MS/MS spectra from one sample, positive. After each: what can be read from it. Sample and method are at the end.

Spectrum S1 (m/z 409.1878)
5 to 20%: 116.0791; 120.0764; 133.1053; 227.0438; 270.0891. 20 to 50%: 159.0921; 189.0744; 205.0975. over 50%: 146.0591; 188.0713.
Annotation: Ion C22H25N4O4+, likely [M+H]+ of C22H24N4O4; structure open. RT = 2.2 min

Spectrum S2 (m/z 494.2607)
5 to 20%: 82.0636; 197.1267 [C8H15N5O+•]; 259.1407 [C10H19N4O4+]; 288.1343 [C15H18N3O3+]; 375.2010 [C16H29N3O7+•]. 20 to 50%: 84.0783; 121.0840; 177.1024 [C10H13N2O+]; 377.1772. over 50%: 120.0808 [C8H10N+].
Annotation: Tentative composition C23H36N5O7+. RT = 3.2 min

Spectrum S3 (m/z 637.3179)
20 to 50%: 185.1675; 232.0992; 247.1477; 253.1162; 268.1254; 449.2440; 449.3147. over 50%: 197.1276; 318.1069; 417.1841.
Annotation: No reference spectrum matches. No formula scored well. RT = 3.3 min

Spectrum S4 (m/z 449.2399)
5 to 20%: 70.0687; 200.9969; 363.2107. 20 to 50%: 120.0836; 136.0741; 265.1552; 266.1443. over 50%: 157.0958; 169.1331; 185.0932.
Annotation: Tentative composition C22H33N4O6+. RT = 3.4 min

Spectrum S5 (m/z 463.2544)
5 to 20%: 74.0575; 85.0361; 189.0805. 20 to 50%: 181.0996; 316.1895; 362.2112. over 50%: 169.1329 [C9H17N2O+]; 171.1130 [C8H15N2O2+]; 197.1286 [C10H17N2O2+]; 199.1067.
Annotation: Tentative composition C23H35N4O6+. RT = 3.5 min

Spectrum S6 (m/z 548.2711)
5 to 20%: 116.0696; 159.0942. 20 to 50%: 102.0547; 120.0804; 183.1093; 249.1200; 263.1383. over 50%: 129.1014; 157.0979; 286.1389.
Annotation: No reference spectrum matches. No formula scored well. Fragments with one fitting formula: 120.0804 C8H10N+, 102.0547 C4H8NO2+. Possible markers: 120.0804 (phenylalanine immonium). RT = 3.6 min

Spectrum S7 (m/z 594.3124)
20 to 50%: 230.1183 [C14H16NO2+]; 247.1449 [C14H19N2O2+]; 249.1201 [C8H17N4O5+]; 267.1296 [C8H19N4O6+]; 268.1383; 328.1873 [C15H26N3O5+]; 329.1862 [C19H25N2O3+]. over 50%: 120.0803 [C8H10N+]; 201.1231 [C9H17N2O3+]; 229.1165 [C8H15N5O3+•].
Annotation: Tentative composition C28H44N5O9+. RT = 3.6 min.
Possible structures for C28H43N5O9 [M+H]+ (probability): 0.14 CC(C)CC(NC(=O)C(NC(=O)C(N)CCC(=O)O)C(C)C)C(=O)NC(Cc1ccccc1)C(=O)NC(CO)C(=O)O; 0.04 CC(C)C(NC(=O)C(N)CCC(=O)O)C(=O)NC(C(=O)NC(Cc1ccccc1)C(=O)NC(C(=O)O)C(C)O)C(C)C (in silico); 0.82 none of these

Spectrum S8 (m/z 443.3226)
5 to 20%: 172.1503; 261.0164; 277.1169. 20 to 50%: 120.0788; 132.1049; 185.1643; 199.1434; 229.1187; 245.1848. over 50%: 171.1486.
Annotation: Tentative composition C22H43N4O5+. RT = 3.9 min

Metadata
Source given for the study: Homo sapiens
Instrument: maXis
Study design: Co-cultures of cystic fibrosis sputum samples with fermented food samples were grown in the WinCF system. Designs include fermented foods alone, sputum alone, sputum with food, and fermented foods at varying pH.
Food sample: FF13
Material: fermented food
Data set: CF Sputum vs. Food
